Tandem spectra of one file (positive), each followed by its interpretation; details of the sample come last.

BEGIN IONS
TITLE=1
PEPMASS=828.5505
86.0957 102 C5H12N+
125.0003 111 C2H6O4P+
146.9811 76
166.0632 13
184.0729 999
185.0762 50
243.1226 12
305.9704 19
491.2524 18
623.4944 14
645.4825 45 C36H70O7P+
646.4986 23
648.4891 12
808.5830 66
809.5894 27
810.5962 67
811.6074 37
812.6038 19
825.4750 32
826.5004 20
826.5971 30
828.5544 104 precursor
END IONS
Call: Probably PC 40:9, C48H78NO8P, as [M+H]+. Retention 14.4 min.

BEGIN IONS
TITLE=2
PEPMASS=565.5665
94.0708 24
121.1041 25
155.0285 32
184.0721 24
203.1117 23
227.0889 32
281.2980 173
282.2781 999 C18H36NO+
283.2826 171
299.3044 164 C18H39N2O+
303.1573 23
309.3273 234
310.3102 975 C20H40NO+
311.3113 201
312.3243 23
327.3424 70
328.3345 56
329.2092 31
335.1715 25
433.1997 25
563.3069 38
565.5686 834 precursor
END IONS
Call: Likely N-[2-(hexadecanoylamino)ethyl]octadecanamide, CCCCCCCCCCCCCCCCCC(=O)NCCNC(=O)CCCCCCCCCCCCCCC or a close isomer (C36H72N2O2, [M+H]+). Retention 13.6 min.
Candidates for C36H72N2O2 [M+H]+, with the chance of each: N-[2-(hexadecanoylamino)ethyl]octadecanamide, CCCCCCCCCCCCCCCCCC(=O)NCCNC(=O)CCCCCCCCCCCCCCC 72%; other 28%

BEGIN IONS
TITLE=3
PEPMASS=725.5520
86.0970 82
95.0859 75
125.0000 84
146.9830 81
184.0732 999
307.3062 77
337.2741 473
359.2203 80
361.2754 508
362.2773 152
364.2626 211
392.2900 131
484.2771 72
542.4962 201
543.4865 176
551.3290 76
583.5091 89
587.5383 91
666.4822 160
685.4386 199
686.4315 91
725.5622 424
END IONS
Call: Small ions: 95.0859 C7H11+. Retention 14.1 min.

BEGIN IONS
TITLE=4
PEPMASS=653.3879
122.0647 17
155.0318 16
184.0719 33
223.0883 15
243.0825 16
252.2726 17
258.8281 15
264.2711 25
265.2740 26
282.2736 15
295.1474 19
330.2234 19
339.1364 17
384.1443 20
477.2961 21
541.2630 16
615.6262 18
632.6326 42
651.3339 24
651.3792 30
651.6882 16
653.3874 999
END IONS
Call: Likely siloxane background ion. A better scan would help confirm this. Retention 14.3 min.

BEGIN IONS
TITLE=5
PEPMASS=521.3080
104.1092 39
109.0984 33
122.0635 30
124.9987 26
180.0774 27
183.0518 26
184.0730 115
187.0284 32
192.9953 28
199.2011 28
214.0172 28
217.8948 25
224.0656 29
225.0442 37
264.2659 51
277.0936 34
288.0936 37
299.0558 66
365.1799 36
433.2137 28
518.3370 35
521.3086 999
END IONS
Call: Likely siloxane background ion. A better scan would help confirm this. Retention 13.8 min.

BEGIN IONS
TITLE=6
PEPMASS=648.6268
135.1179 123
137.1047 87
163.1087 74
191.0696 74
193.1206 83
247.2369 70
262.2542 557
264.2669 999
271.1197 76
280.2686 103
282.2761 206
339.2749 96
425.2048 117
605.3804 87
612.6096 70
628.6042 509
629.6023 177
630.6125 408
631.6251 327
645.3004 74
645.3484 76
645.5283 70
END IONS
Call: Tentative composition C42H82NO3+. Retention 14.5 min.

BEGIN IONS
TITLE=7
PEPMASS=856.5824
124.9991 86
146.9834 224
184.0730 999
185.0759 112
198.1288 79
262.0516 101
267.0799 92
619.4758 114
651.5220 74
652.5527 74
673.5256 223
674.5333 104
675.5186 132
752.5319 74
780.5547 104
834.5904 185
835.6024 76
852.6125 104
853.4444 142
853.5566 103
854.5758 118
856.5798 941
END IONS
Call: Tentatively the lipid PC 42:9 (C50H82NO8P, [M+H]+). Retention 14.0 min.

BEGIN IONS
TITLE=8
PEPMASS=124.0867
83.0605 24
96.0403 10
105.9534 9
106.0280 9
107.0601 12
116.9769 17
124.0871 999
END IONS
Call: The ion is C6H10N3+. A better scan would help confirm this. Retention 14.3 min.

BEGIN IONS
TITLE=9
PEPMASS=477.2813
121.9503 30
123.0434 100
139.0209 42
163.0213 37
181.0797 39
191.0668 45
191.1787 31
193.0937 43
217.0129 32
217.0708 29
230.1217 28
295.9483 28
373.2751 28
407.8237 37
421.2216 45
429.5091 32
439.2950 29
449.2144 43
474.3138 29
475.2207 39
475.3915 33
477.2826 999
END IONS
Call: Unknown. Retention 13.8 min.

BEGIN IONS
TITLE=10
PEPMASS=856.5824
86.0955 212 C5H12N+
104.9966 110
123.0405 145 C5H8NaO2+
124.9981 95
146.9805 427
147.0805 76 C10H11O+
147.9861 93
184.0747 999
185.0778 116
201.1234 97
315.2433 106
651.5312 97
673.5261 196
675.5876 78 C41H80NaO5+
686.6330 93
730.5181 89 C43H73NO6P+
797.5148 110
802.5238 136
803.5438 108
852.5869 129
854.7462 102
856.5803 809 precursor
END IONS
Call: Tentative composition C48H84NNaO8P+. Retention 14.4 min.

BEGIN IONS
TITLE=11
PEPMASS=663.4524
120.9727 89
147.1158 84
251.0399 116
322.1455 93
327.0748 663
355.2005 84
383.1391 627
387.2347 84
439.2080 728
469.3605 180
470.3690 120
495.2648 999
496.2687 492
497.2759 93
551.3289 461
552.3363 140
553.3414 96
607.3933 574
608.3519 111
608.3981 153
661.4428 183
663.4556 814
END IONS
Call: Tentatively Tris(2,4-di-tert-butylphenyl)phosphate, CC(C)(C)c1ccc(OP(=O)(Oc2ccc(C(C)(C)C)cc2C(C)(C)C)Oc2ccc(C(C)(C)C)cc2C(C)(C)C)c(C(C)(C)C)c1 or a related isomer (C42H63O4P, [M+H]+). Retention 14.0 min.

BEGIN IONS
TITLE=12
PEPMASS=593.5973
162.0896 21
221.0904 20
251.0506 18
282.2738 35
283.2753 19
299.0612 47
309.3239 162
310.3109 999 C20H40NO+
311.3161 142
312.3190 29
327.3334 130
328.3428 37
338.3426 46
355.0700 24
462.2692 20
568.9780 22
577.9939 25
589.5569 27
590.3877 24
590.5609 56
591.5546 31
593.6016 405 precursor
END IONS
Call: Tentatively CCCCCCCCCCCCCCCCCC(=O)NCCNC(=O)CCCCCCCCCCCCCCCCC or a related isomer (C38H76N2O2, [M+H]+). A better scan would help confirm this. Retention 13.7 min.
Candidates for C38H76N2O2 [M+H]+, with the chance of each: CCCCCCCCCCCCCCCCCC(=O)NCCNC(=O)CCCCCCCCCCCCCCCCC 62%; CC(C)CCCCCCCCCCCCCCC(=O)NCCNC(=O)CCCCCCCCCCCCCCC(C)C 6%; other 32%

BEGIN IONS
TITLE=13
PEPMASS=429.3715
85.1017 51 C6H13+
127.0661 60
165.0905 629 C10H13O2+
168.0594 55
173.1304 63
179.1035 51
196.0622 51
213.1067 51
233.1481 52
236.2406 64
237.1130 54
241.0255 60
279.1877 58
290.2193 51
313.0912 61
369.3453 52
370.1929 54
370.9547 55
383.1018 73
427.2277 122
427.3073 169
429.3730 999 precursor
END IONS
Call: The ion is C29H49O2+. A better scan would help confirm this. Retention 14.1 min.

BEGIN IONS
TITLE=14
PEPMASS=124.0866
83.0600 66 C4H7N2+ (loss of C2H3N)
95.0857 17
124.0870 999 precursor
END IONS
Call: The ion is C6H10N3+. A better scan would help confirm this. Retention 13.7 min.

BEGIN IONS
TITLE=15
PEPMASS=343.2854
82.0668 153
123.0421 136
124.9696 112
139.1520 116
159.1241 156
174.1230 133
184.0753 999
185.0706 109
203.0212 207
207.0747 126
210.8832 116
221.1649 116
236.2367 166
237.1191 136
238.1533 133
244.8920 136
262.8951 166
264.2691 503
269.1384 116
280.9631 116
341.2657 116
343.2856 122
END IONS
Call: Not annotated. Retention 14.2 min.

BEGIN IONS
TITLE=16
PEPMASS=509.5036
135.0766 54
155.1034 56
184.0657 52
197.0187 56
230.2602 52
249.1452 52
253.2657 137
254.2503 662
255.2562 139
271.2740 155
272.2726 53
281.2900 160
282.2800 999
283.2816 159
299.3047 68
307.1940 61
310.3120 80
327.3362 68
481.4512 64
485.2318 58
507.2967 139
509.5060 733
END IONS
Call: Tentative composition C32H65N2O2+. Retention 13.6 min.

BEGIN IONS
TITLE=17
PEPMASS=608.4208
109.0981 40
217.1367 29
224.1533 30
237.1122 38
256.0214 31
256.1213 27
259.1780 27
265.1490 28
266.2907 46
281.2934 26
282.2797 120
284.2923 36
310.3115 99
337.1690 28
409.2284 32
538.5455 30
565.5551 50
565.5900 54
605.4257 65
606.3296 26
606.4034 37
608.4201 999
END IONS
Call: Tentative composition C36H60NNaO3P+. This ion alone may not settle the call. Retention 13.8 min.

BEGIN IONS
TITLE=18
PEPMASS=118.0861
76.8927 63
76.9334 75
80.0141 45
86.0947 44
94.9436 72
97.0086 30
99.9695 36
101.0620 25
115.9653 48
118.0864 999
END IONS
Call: Tentative composition C5H12NO2+. Retention 14.0 min.

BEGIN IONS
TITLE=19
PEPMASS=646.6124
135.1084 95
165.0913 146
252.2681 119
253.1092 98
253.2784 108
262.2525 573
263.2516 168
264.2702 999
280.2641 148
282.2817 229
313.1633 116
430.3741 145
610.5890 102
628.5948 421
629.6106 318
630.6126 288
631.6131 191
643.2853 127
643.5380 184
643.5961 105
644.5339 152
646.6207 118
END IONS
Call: The ion is C42H80NO3+. A better scan would help confirm this. Retention 14.4 min.

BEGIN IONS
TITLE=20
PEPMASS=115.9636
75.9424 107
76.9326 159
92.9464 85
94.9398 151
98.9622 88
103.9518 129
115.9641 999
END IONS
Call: Likely inorganic or metal-containing ion. Retention 14.0 min.

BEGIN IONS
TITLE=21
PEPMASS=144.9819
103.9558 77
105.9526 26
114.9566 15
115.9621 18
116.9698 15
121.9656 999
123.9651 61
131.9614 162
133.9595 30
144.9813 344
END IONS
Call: Likely inorganic or metal-containing ion. Retention 14.0 min.

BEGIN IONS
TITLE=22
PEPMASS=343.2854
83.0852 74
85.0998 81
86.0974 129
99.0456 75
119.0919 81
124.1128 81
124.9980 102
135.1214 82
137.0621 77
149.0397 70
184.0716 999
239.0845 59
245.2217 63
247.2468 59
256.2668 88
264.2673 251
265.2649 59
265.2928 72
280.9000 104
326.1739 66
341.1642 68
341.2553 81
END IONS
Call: Small ions: 83.0852 C6H11+. Retention 13.7 min.

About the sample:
Source: Homo sapiens
Mass spectrometer: maXis 4G
Preparation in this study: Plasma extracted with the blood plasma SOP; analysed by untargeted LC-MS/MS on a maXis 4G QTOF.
Clinical group: healthy
Material: blood plasma
Project: Nobel twin study blood plasma
